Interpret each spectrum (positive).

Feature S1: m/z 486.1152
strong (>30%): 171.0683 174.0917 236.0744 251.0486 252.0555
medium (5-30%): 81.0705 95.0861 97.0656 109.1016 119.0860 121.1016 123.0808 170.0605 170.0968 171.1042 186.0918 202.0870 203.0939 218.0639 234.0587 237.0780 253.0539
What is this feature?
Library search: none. No confident formula. Fragments with one fitting formula: 123.0808 C8H11O+, 121.1016 C9H13+, 119.0860 C9H11+, 109.1016 C8H13+, 97.0656 C6H9O+, 95.0861 C7H11+, 81.0705 C6H9+. RT = 1556 s

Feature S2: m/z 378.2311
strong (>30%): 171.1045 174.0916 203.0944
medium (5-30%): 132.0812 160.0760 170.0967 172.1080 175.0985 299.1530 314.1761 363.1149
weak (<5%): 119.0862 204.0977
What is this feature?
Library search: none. Tentative formulas, best first: C18H36NO5S+ 0.30. Fragments with one fitting formula: 132.0812 C9H10N+. RT = 1556 s

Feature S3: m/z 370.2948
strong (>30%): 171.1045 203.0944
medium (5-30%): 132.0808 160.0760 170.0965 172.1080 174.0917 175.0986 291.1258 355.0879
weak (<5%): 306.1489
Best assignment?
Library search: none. Tentative formulas, best first: C21H40NO4+ 0.50. Fragments with one fitting formula: 132.0808 C9H10N+. RT = 1555 s

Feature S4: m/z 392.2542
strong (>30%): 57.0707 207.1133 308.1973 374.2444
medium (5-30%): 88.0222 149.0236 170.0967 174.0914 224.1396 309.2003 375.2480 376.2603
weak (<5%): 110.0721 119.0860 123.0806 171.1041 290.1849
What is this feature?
Likely formula C21H33N3O4 ([M+H]+, ion C21H34N3O4+). (p = 0.72). RT = 1555 s.
Structure candidates for C21H33N3O4 [M+H]+, most likely first: CC(C)(C)C(=O)Nc1cc(NC(=O)C(C)(C)C)c(O)c(NC(=O)C(C)(C)C)c1 (in silico) 19%; not listed 81%
Peaks: 374.2444 = C21H32N3O3+ loss of H2O; 308.1973 = C16H26N3O3+ loss of C5H8O; 224.1396 = C11H18N3O2+; 207.1133 = C11H15N2O2+; 149.0236 = C8H5O3+; 123.0806 = C8H11O+; 119.0860 = C9H11+; 110.0721 = C5H8N3+; 57.0707 = C4H9+

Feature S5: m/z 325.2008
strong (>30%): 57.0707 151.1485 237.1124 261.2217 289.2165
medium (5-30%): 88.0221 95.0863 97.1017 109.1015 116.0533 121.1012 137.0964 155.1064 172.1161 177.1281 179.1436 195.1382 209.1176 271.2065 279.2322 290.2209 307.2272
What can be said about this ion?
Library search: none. No confident formula. Neutral losses: C6H10O4 to 179.1436. Fragments with one fitting formula: 151.1485 C11H19+, 121.1012 C9H13+, 109.1015 C8H13+, 97.1017 C7H13+, 95.0863 C7H11+, 57.0707 C4H9+. RT = 1555 s

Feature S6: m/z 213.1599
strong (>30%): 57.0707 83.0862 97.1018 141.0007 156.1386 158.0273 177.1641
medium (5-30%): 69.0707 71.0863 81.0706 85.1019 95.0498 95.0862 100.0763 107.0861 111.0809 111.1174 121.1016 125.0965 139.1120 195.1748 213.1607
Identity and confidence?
Tentative composition C11H21N2O2+. (p = 0.61). RT = 1553 s.
Peaks: 213.1607 = C11H21N2O2+ (precursor); 156.1386 = C9H18NO+ loss of C2H3NO; 139.1120 = C9H15O+ loss of C2H6N2O; 125.0965 = C8H13O+ loss of C3H8N2O; 121.1016 = C9H13+ loss of C2H8N2O2; 111.1174 = C8H15+; 111.0809 = C7H11O+; 107.0861 = C8H11+; 100.0763 = C5H10NO+; 97.1018 = C7H13+; 95.0862 = C7H11+; 95.0498 = C6H7O+; 85.1019 = C6H13+; 83.0862 = C6H11+; 81.0706 = C6H9+; 71.0863 = C5H11+; 69.0707 = C5H9+; 57.0707 = C4H9+

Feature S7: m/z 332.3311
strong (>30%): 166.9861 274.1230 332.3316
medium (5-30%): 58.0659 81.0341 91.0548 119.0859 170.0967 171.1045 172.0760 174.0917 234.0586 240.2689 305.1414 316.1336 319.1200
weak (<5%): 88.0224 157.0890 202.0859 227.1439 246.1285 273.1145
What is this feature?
Tentative composition C23H42N+. This spectrum alone may not be enough to confirm it. RT = 1557 s

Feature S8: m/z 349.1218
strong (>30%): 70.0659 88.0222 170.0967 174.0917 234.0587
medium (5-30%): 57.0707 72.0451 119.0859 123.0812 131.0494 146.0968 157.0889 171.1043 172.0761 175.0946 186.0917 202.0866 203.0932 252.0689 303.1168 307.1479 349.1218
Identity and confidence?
Tentatively CN(C)c1cccc2c(S(=O)(=O)N3CCCC3C(=O)O)cccc12 or a related isomer (C17H20N2O4S, [M+H]+). (p = 0.52). RT = 1555 s.
Structure candidates for C17H20N2O4S [M+H]+, most likely first: CN(C)c1cccc2c(S(=O)(=O)N3CCCC3C(=O)O)cccc12 34%; not listed 66%
Peaks: 349.1218 = C17H21N2O4S+ (precursor); 303.1168 = C16H19N2O2S+ loss of CH2O2; 234.0587 = C12H12NO2S+; 202.0866 = C12H12NO2+; 186.0917 = C12H12NO+; 172.0761 = C11H10NO+; 146.0968 = C10H12N+; 131.0494 = C9H7O+; 123.0812 = C8H11O+; 119.0859 = C9H11+; 88.0222 = C3H6NS+; 72.0451 = C3H6NO+; 70.0659 = C4H8N+; 57.0707 = C4H9+

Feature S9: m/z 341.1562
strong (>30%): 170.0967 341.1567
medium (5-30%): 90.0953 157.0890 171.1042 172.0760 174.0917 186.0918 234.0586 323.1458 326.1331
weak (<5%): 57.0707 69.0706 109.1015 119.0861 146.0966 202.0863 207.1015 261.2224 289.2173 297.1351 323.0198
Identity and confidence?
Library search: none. No confident formula. Neutral losses: H2O to 323.1458. Fragments with one fitting formula: 119.0861 C9H11+, 109.1015 C8H13+, 69.0706 C5H9+, 57.0707 C4H9+. RT = 1555 s

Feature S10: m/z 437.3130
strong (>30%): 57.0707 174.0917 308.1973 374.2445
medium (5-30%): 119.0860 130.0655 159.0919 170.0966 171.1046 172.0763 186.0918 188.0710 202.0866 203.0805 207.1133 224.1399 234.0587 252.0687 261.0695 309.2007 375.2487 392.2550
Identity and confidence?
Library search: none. Tentative formulas, best first: C23H41N4O4+ 0.35. Fragments with one fitting formula: 159.0919 C10H11N2+, 130.0655 C9H8N+, 119.0860 C9H11+, 57.0707 C4H9+. Often a marker: 159.0919 (tryptophan immonium), 130.0655 (indole methylene); isomers are possible. RT = 1556 s

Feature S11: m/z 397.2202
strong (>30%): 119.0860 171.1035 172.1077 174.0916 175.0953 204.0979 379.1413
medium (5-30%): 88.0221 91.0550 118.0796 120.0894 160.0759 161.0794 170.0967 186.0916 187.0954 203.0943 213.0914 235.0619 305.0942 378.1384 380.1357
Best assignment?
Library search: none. No confident formula. Fragments with one fitting formula: 119.0860 C9H11+, 91.0550 C7H7+. RT = 1553 s

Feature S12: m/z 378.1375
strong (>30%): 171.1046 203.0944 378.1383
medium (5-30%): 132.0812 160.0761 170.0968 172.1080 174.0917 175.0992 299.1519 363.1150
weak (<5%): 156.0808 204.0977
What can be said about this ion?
Tentative composition C19H24NO5S+. (p = 0.59). RT = 1555 s.
Peaks: 378.1383 = C19H24NO5S+ (precursor); 363.1150 = C18H21NO5S+•; 203.0944 = C12H13NO2+•; 160.0761 = C10H10NO+; 156.0808 = C11H10N+; 132.0812 = C9H10N+

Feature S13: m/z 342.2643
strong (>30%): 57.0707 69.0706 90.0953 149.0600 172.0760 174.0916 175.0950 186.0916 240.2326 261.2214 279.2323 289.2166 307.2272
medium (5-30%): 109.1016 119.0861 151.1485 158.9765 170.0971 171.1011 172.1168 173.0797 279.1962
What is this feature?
Tentative composition C19H36NO4+. (p = 0.85). RT = 1553 s.
Peaks: 307.2272 = C19H31O3+ loss of H2O + NH3; 289.2166 = C19H29O2+ loss of 2 H2O + NH3; 279.2323 = C18H31O2+ loss of CH5NO2; 279.1962 = C17H27O3+ loss of C2H9NO; 240.2326 = C15H30NO+; 151.1485 = C11H19+; 149.0600 = C9H9O2+; 119.0861 = C9H11+; 109.1016 = C8H13+; 69.0706 = C5H9+; 57.0707 = C4H9+

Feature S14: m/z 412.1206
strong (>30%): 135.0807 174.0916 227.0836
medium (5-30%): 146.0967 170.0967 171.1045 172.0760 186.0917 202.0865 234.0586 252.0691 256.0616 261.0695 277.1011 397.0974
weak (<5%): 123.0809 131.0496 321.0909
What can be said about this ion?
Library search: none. No confident formula. Fragments with one fitting formula: 146.0967 C10H12N+. RT = 1554 s

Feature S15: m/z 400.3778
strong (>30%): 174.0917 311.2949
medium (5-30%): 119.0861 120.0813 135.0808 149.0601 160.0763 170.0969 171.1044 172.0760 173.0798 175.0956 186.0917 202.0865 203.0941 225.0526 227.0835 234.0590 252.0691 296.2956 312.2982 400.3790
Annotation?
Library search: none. Tentative formulas, best first: C24H50NO3+ 0.43. Fragments with one fitting formula: 120.0813 C8H10N+, 119.0861 C9H11+. RT = 1554 s

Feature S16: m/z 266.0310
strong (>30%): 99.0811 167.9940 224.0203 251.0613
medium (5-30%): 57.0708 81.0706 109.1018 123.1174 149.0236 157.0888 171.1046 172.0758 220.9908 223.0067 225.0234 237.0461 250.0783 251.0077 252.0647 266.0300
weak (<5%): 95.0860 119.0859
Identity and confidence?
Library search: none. No confident formula. Neutral losses: C2H2O to 224.0203. Fragments with one fitting formula: 57.0708 C4H9+. RT = 1555 s

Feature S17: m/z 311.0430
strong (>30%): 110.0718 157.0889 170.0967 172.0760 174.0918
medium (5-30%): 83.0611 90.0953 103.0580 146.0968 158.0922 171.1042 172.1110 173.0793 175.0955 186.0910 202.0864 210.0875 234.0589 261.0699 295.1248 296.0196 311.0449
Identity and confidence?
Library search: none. No confident formula. Fragments with one fitting formula: 146.0968 C10H12N+, 110.0718 C5H8N3+, 83.0611 C4H7N2+. Often a marker: 110.0718 (histidine immonium); isomers are possible. RT = 1555 s

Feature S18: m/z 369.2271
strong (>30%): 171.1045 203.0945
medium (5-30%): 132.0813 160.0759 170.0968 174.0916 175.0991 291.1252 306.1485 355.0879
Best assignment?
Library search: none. No confident formula. Fragments with one fitting formula: 132.0813 C9H10N+. RT = 1553 s

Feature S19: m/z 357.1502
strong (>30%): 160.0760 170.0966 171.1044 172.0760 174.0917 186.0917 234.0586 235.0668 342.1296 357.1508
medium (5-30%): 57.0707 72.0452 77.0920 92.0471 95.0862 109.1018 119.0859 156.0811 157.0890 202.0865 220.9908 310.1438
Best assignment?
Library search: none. No confident formula. Fragments with one fitting formula: 156.0811 C11H10N+, 119.0859 C9H11+, 109.1018 C8H13+, 95.0862 C7H11+, 72.0452 C3H6NO+, 57.0707 C4H9+. RT = 1554 s

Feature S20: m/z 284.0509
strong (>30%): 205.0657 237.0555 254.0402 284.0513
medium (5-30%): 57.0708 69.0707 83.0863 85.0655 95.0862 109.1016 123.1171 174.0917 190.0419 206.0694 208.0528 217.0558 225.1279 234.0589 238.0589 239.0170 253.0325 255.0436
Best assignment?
Likely metal adduct ion. (p = 0.76). RT = 1555 s

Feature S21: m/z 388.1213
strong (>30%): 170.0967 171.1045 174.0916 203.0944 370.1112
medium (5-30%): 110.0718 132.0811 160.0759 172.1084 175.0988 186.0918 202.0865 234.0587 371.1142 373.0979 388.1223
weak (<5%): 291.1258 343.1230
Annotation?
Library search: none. No confident formula. Neutral losses: H2O to 370.1112. Fragments with one fitting formula: 132.0811 C9H10N+, 110.0718 C5H8N3+. Often a marker: 110.0718 (histidine immonium); isomers are possible. RT = 1557 s

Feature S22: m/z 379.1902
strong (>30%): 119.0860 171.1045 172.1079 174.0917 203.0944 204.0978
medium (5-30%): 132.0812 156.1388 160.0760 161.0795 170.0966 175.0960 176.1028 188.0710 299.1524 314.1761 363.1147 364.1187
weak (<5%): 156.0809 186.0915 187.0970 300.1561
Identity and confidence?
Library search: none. No confident formula. Fragments with one fitting formula: 132.0812 C9H10N+, 119.0860 C9H11+. RT = 1553 s

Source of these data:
Source given for the study: environmental samples
Material: fracking fluid
Method: amino acid targeted analysis
Dataset: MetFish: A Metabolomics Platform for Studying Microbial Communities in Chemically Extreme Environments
